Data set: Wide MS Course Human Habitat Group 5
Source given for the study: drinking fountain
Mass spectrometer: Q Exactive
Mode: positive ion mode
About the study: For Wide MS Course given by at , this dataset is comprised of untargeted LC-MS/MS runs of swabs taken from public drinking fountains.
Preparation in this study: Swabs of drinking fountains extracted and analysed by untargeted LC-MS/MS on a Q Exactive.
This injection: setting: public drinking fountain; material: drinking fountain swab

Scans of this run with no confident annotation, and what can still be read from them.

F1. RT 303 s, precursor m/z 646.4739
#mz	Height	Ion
85.102	19	C6H13+
87.045	18	C4H7O2+
89.060	100	C4H9O2+
90.063	5
117.091	10	C6H13O2+
133.086	53
149.060	4	C9H9O2+
177.112	17	C8H17O4+
215.200	8	C13H27O2+
227.127	4	C12H19O4+
259.226	5	C15H31O3+
-> [M+NH4]+ of C31H64O12; a weak lead is CCCCCCCCCOCCOCCOCCOCCOCCOCCOCCOCCOCCOCCOCCO or something close to it.
Structure candidates for C31H64O12 [M+NH4]+, most likely first: CCCCCCCCCOCCOCCOCCOCCOCCOCCOCCOCCOCCOCCOCCO 36%; none of these 64%

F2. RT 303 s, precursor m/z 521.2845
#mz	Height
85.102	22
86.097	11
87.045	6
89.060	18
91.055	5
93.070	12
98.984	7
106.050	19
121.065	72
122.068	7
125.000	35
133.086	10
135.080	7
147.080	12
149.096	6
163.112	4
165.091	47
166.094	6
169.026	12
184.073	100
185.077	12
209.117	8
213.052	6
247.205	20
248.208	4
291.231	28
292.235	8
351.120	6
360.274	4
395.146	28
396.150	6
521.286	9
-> Small ions: 135.080 C9H11O+, 121.065 C8H9O+, 106.050 C3H8NO3+, 93.070 C7H9+, 89.060 C4H9O2+, 87.045 C4H7O2+, 86.097 C5H12N+, 85.102 C6H13+. No formula scored well. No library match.

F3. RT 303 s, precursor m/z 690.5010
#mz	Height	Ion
85.102	19	C6H13+
87.045	12	C4H7O2+
89.060	100	C4H9O2+
90.063	5
117.091	9	C6H13O2+
133.086	53
177.112	18	C8H17O4+
184.073	5
215.200	7	C13H27O2+
259.227	4	C15H31O3+
-> [M+NH4]+ of C33H68O13; best candidate, uncertain: CCCCCCCCCOCCOCCOCCOCCOCCOCCOCCOCCOCCOCCOCCOCCO. Likely class: Organooxygen compounds.
Structure candidates for C33H68O13 [M+NH4]+, most likely first: CCCCCCCCCOCCOCCOCCOCCOCCOCCOCCOCCOCCOCCOCCOCCO 50%; none of these 50%

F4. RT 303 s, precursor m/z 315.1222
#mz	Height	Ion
105.034	21	C7H5O+
149.060	100	C9H9O2+ (loss of C9H10O3)
150.063	12
-> Likely Diethylene glycol dibenzoate, O=C(OCCOCCOC(=O)c1ccccc1)c1ccccc1 or a close isomer (C18H18O5, [M+H]+).
Structure candidates for C18H18O5 [M+H]+, most likely first: Diethylene glycol dibenzoate, O=C(OCCOCCOC(=O)c1ccccc1)c1ccccc1 42%; none of these 58%

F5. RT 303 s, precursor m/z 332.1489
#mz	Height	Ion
105.034	11	C7H5O+ benzoyl
149.060	100	C9H9O2+ (loss of C9H13NO3)
150.063	12
-> Likely Diethylene glycol dibenzoate, O=C(OCCOCCOC(=O)c1ccccc1)c1ccccc1 (C18H18O5, [M+NH4]+). Likely class: Benzene and substituted derivatives.
Structure candidates for C18H18O5 [M+NH4]+, most likely first: Diethylene glycol dibenzoate, O=C(OCCOCCOC(=O)c1ccccc1)c1ccccc1 86%; none of these 14%

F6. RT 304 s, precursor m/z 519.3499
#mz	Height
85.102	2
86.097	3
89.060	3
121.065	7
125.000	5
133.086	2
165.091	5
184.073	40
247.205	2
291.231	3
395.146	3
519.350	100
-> Small ions: 121.065 C8H9O+, 89.060 C4H9O2+, 86.097 C5H12N+, 85.102 C6H13+. No formula scored well. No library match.

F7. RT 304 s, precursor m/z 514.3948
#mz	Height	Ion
85.102	20	C6H13+
87.045	5	C4H7O2+
89.060	100	C4H9O2+
90.063	4
117.091	6	C6H13O2+
133.086	54
177.112	18	C8H17O4+
215.200	9	C13H27O2+
259.226	5	C15H31O3+
371.227	6	C16H35O9+ (loss of C9H21N)
497.368	9	C25H53O9+ (loss of NH3)
-> [M+NH4]+ of C25H52O9; best candidate, uncertain: CCCCCCCCCOCCOCCOCCOCCOCCOCCOCCOCCO. Likely class: Organooxygen compounds.
Structure candidates for C25H52O9 [M+NH4]+, most likely first: CCCCCCCCCOCCOCCOCCOCCOCCOCCOCCOCCO 65%; none of these 35%

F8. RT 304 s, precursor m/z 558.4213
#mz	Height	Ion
85.102	19	C6H13+
87.045	7	C4H7O2+
89.060	100	C4H9O2+
90.063	5
117.091	7	C6H13O2+
133.086	54
171.174	4	C11H23O+
177.112	18	C8H17O4+
215.200	8	C13H27O2+
259.226	5	C15H31O3+
541.395	7	C27H57O10+ (loss of NH3)
-> [M+NH4]+ of C27H56O10; best candidate, uncertain: CCCCCCCCCOCCOCCOCCOCCOCCOCCOCCOCCOCCO. Likely class: Organooxygen compounds.
Structure candidates for C27H56O10 [M+NH4]+, most likely first: CCCCCCCCCOCCOCCOCCOCCOCCOCCOCCOCCOCCO 69%; none of these 31%

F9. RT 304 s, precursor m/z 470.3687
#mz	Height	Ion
85.102	20	C6H13+
87.045	4	C4H7O2+
89.060	100	C4H9O2+
90.063	5
117.091	5	C6H13O2+
133.086	55
171.174	5	C11H23O+
177.112	16	C8H17O4+
215.200	8	C13H27O2+
259.226	5
327.200	9	C14H31O8+ (loss of C9H21N)
453.341	17	C23H49O8+ (loss of NH3)
454.344	6
-> [M+NH4]+ of C23H48O8; best candidate, uncertain: CCCCCCCCCOCCOCCOCCOCCOCCOCCOCCO. Likely class: Organooxygen compounds.
Structure candidates for C23H48O8 [M+NH4]+, most likely first: CCCCCCCCCOCCOCCOCCOCCOCCOCCOCCO 62%; none of these 38%

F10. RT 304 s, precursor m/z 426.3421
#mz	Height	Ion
85.102	19	C6H13+
89.060	100	C4H9O2+
90.063	5
133.086	52
134.089	4
171.174	4	C11H23O+
177.112	15	C8H17O4+
215.200	9	C13H27O2+
283.175	14	C12H27O7+ (loss of C9H21N)
409.315	19	C21H45O7+ (loss of NH3)
410.319	6
-> [M+NH4]+ of C21H44O7; best candidate, uncertain: CCCCCCCCCOCCOCCOCCOCCOCCOCCO. Likely class: Organooxygen compounds.
Structure candidates for C21H44O7 [M+NH4]+, most likely first: CCCCCCCCCOCCOCCOCCOCCOCCOCCO 66%; none of these 34%

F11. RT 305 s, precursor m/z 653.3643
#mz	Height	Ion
85.102	42	C6H13+
87.045	19	C4H7O2+
89.060	100	C4H9O2+
91.055	7	C7H7+
93.070	11	C7H9+
98.985	10	H4O4P+
101.060	8	C5H9O2+
107.086	7	C8H11+
119.086	6	C9H11+
121.065	64	C8H9O+
125.000	87	C2H6O4P+
133.086	71
134.089	6
135.080	12	C9H11O+
147.080	20	C10H11O+
149.096	13	C10H13O+
163.112	11	C11H15O+
165.091	30	C10H13O2+
169.026	38	C4H10O5P+
177.112	11	C8H17O4+
209.117	13	C12H17O3+
213.052	15	C6H14O6P+
231.062	11	C6H16O7P+
247.205	49	C17H27O+
248.209	11
257.078	11	C8H18O7P+
291.231	57	C19H31O2+
292.235	13
301.104	7	C10H22O8P+
335.257	7	C21H35O3+
337.104	20	C13H22O8P+
338.108	26	C20H19O3P+•
339.110	17
395.146	6	C16H28O9P+
443.333	7
527.225	12	C22H40O12P+ (loss of C9H18)
-> Likely formula C31H57O12P ([M+H]+, ion C31H58O12P+). A better scan would help confirm this.
Structure candidates for C31H57O12P [M+H]+, most likely first: CCCCCCCCCc1ccc(OCCOCCOCCOCCOCCOCCOCCOCCOP(=O)(O)O)cc1 25%; CCCCCCCCCc1ccccc1OCCOCCOCCOCCOCCOCCOCCOCCOP(=O)(O)O 7%; none of these 68%

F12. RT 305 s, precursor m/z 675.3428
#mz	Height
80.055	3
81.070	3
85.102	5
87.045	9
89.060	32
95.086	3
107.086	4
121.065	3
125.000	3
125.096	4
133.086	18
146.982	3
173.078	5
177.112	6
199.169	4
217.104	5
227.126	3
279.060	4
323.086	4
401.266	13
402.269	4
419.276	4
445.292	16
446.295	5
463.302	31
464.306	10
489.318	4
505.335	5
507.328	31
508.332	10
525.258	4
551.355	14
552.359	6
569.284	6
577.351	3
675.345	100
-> Small ions: 125.096 C8H13O+, 121.065 C8H9O+, 107.086 C8H11+, 95.086 C7H11+, 89.060 C4H9O2+, 87.045 C4H7O2+, 85.102 C6H13+, 81.070 C6H9+. No formula scored well. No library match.

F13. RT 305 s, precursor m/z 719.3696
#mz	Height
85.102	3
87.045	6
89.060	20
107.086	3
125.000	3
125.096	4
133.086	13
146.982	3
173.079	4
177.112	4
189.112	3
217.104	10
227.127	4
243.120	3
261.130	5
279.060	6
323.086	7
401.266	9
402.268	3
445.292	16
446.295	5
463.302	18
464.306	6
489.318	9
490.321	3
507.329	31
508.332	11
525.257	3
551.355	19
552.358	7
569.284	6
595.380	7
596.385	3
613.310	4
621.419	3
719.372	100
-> Small ions: 125.096 C8H13O+, 107.086 C8H11+, 89.060 C4H9O2+, 87.045 C4H7O2+, 85.102 C6H13+. No formula scored well. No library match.

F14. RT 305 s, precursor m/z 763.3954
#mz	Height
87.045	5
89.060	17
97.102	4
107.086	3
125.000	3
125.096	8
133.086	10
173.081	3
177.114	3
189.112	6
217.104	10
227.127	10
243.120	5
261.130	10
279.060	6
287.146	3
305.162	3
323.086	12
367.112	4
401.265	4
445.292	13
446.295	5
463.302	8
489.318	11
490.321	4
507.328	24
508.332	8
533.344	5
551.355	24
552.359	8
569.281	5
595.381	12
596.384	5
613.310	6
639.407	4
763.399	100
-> Small ions: 125.096 C8H13O+, 107.086 C8H11+, 97.102 C7H13+, 89.060 C4H9O2+, 87.045 C4H7O2+. No formula scored well. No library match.

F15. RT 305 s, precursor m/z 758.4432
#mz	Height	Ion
85.102	31	C6H13+
87.045	23	C4H7O2+
89.060	100	C4H9O2+
93.070	7	C7H9+
97.102	6	C7H13+
98.984	6	H4O4P+
107.086	6	C8H11+
117.091	5	C6H13O2+
121.065	33	C8H9O+
125.000	69	C2H6O4P+
125.096	9	C8H13O+
131.070	7	C6H11O3+
133.086	69
135.080	8	C9H11O+
147.080	16	C10H11O+
149.096	11	C10H13O+
163.112	7	C11H15O+
165.091	16	C10H13O2+
169.026	35	C4H10O5P+
177.112	14	C8H17O4+
189.112	7	C9H17O4+
209.117	6	C12H17O3+
213.052	12	C6H14O6P+
227.127	13	C12H19O4+
231.063	5	C6H16O7P+
247.205	35	C17H27O+
248.209	8
257.078	11	C8H18O7P+
275.088	5	C8H20O8P+
291.231	39	C19H31O2+
292.235	9
301.104	8	C10H22O8P+
335.258	7	C21H35O3+
447.346	5
741.417	54	C35H66O14P+ (loss of NH3)
742.421	28
-> [M+NH4]+ of C35H65O14P; a weak lead is CCCCCCCCCc1ccc(OCCOCCOCCOCCOCCOCCOCCOCCOCCOCCOP(=O)(O)O)cc1 or something close to it.
Structure candidates for C35H65O14P [M+NH4]+, most likely first: CCCCCCCCCc1ccc(OCCOCCOCCOCCOCCOCCOCCOCCOCCOCCOP(=O)(O)O)cc1 34%; CCCCCCCCCc1ccccc1OCCOCCOCCOCCOCCOCCOCCOCCOCCOCCOP(=O)(O)O 15%; none of these 51%

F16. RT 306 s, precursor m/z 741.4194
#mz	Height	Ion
85.102	30	C6H13+
87.045	22	C4H7O2+
89.060	100	C4H9O2+
90.063	5
91.055	7	C7H7+
93.070	9	C7H9+
97.102	5	C7H13+
98.985	8	H4O4P+
107.086	8	C8H11+
119.086	5	C9H11+
121.065	36	C8H9O+
125.000	76	C2H6O4P+
125.096	8	C8H13O+
131.070	5	C6H11O3+
133.086	65
135.080	8	C9H11O+
147.080	17	C10H11O+
149.096	10	C10H13O+
163.111	9	C11H15O+
165.091	17	C10H13O2+
169.026	34	C4H10O5P+
177.112	13	C8H17O4+
189.112	5	C9H17O4+
209.117	6	C12H17O3+
213.052	12	C6H14O6P+
227.127	9	C12H19O4+
247.205	38	C17H27O+
248.209	7
257.078	10	C8H18O7P+
275.089	7	C8H20O8P+
291.231	38	C19H31O2+
292.235	8
301.104	7	C10H22O8P+
323.086	5
447.347	5	C28H47O4+
741.419	10	C35H66O14P+ precursor
-> Likely formula C35H65O14P ([M+H]+, ion C35H66O14P+).
Structure candidates for C35H65O14P [M+H]+, most likely first: CCCCCCCCCc1ccc(OCCOCCOCCOCCOCCOCCOCCOCCOCCOCCOP(=O)(O)O)cc1 47%; CCCCCCCCCc1ccccc1OCCOCCOCCOCCOCCOCCOCCOCCOCCOCCOP(=O)(O)O 5%; none of these 48%
